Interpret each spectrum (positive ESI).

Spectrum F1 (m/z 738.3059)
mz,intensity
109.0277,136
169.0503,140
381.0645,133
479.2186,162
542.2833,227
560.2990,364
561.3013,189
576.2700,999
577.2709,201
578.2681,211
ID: Fragments with one fitting formula: 169.0503 C8H9O4+. Ranked ion formulas (unconfirmed): C38H48N3O10S+ (score 0.12, explains 95%). Retention time: 5.3 min.

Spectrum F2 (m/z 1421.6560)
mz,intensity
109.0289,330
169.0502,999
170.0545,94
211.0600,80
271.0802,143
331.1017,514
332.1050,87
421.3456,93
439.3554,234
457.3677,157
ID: Fragments with one fitting formula: 169.0502 C8H9O4+, 109.0289 C6H5O2+. Retention time: 5.3 min.

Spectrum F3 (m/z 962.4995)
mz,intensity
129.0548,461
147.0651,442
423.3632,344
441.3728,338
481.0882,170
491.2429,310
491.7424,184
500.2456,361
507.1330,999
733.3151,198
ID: Fragments with one fitting formula: 129.0548 C6H9O3+. Retention time: 5.7 min.

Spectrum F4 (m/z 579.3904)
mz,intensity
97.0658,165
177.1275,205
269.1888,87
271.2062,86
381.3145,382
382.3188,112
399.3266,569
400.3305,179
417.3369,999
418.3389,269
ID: Composition C33H55O8+; not identified further. This scan alone may not settle the call. Retention time: 6.2 min.
Annotated peaks: m/z 417.3369 C27H45O3+ loss of C6H10O5; m/z 399.3266 C27H43O2+ loss of C6H12O6; m/z 271.2062 C19H27O+; m/z 177.1275 C12H17O+; m/z 97.0658 C6H9O+

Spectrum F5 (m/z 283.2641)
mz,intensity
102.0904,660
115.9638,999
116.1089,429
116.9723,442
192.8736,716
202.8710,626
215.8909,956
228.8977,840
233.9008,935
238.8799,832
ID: Composition C18H35O2+; not identified further. This scan alone may not settle the call. Much of the strong signal is not assigned to this ion. Retention time: 8.8 min.

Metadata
Organism: Acinonyx jubatus
Acquired on: maXis
Treatment: original diet (Special Beef)
Material: feces
Health: healthy
Method: C18 positive ESI maXis
Data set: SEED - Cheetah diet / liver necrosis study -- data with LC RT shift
